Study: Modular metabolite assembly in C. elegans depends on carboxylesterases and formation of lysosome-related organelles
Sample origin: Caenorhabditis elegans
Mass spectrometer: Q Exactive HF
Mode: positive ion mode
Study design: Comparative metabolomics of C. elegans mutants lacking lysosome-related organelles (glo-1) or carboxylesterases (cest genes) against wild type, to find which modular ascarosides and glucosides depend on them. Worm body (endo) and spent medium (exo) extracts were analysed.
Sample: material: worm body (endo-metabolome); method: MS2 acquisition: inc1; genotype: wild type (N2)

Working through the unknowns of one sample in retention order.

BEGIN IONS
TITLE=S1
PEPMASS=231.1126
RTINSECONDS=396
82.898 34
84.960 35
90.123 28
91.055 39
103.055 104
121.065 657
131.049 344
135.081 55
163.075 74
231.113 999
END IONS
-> Best ion formula, uncertain: C13H15N2O2+. (p = 0.71).
Peaks:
- 91.055: C7H7+
- 103.055: C8H7+
- 121.065: C8H9O+
- 131.049: C9H7O+
- 135.081: C9H11O+ loss of C4H4N2O
- 231.113: C13H15N2O2+ (precursor)

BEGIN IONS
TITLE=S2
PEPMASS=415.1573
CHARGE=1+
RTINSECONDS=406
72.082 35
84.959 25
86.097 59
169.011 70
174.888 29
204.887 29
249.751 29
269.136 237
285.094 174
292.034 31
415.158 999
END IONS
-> Low-mass fragments fit 86.097 C5H12N+, 72.082 C4H10N+. Formula: undetermined. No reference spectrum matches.

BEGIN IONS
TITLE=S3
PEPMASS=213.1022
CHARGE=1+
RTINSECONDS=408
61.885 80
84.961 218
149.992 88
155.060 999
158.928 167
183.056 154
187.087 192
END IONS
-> [M+H]+ of C13H12N2O; best candidate, uncertain: Harmine, COc1ccc2c(c1)[nH]c1c(C)nccc12. Likely class: Indoles and derivatives. (p = 0.52).
Candidates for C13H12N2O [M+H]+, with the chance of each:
- Harmine, COc1ccc2c(c1)[nH]c1c(C)nccc12: 52%
- other: 48%
Peaks:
- 155.060: C10H7N2+ loss of C3H6O
- 183.056: C11H7N2O+ loss of C2H6
- 187.087: C11H11N2O+ loss of C2H2

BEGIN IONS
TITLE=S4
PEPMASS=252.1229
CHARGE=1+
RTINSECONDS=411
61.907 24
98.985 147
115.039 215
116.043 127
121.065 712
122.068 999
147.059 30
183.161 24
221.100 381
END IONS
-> The ion is C13H18NO4+. Much of the strong signal is not assigned to this ion.

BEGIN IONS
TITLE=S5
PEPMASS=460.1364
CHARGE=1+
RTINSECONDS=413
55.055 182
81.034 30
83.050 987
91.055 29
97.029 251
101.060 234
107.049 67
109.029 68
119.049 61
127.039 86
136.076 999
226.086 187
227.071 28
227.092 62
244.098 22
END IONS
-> Low-mass fragments fit 109.029 C6H5O2+, 107.049 C7H7O+, 101.060 C5H9O2+, 97.029 C5H5O2+, 83.050 C5H7O+, 55.055 C4H7+. Candidate ion formulas, none certain: C24H23NNaO7+ 0.26. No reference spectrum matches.

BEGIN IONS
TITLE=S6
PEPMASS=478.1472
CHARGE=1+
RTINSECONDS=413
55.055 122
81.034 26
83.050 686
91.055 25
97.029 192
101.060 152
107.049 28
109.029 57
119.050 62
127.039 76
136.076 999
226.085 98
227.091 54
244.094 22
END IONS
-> Candidate ion formulas, none certain: C24H25NNaO8+ 0.51. The first would be C24H25NO8 as [M+Na]+. Under C24H25NNaO8+: fragments: 227.091 C11H15O5+, 226.085 C12H13NNaO2+, 136.076 C8H10NO+, 127.039 C6H7O3+, 119.050 C8H7O+, 109.029 C6H5O2+, 101.060 C5H9O2+, 97.029 C5H5O2+, 83.050 C5H7O+, 55.055 C4H7+. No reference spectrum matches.

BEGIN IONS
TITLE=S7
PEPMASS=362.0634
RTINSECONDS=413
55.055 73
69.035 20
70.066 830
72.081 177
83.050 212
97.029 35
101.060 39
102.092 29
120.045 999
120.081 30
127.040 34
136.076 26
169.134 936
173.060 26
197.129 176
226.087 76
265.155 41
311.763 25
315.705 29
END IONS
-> Low-mass fragments fit 83.050 C5H7O+, 72.081 C4H10N+, 70.066 C4H8N+. Candidate ion formulas, none certain: C10H17N3NaO8S+ 0.10. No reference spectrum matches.

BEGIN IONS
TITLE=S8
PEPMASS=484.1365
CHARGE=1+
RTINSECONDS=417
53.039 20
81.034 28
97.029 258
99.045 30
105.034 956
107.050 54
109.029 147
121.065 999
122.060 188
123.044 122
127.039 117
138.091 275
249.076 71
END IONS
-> Low-mass fragments fit 123.044 C7H7O2+, 122.060 C7H8NO+, 121.065 C8H9O+, 109.029 C6H5O2+, 107.050 C7H7O+, 97.029 C5H5O2+. Candidate ion formulas, none certain: C26H23NNaO7+ 0.33. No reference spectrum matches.
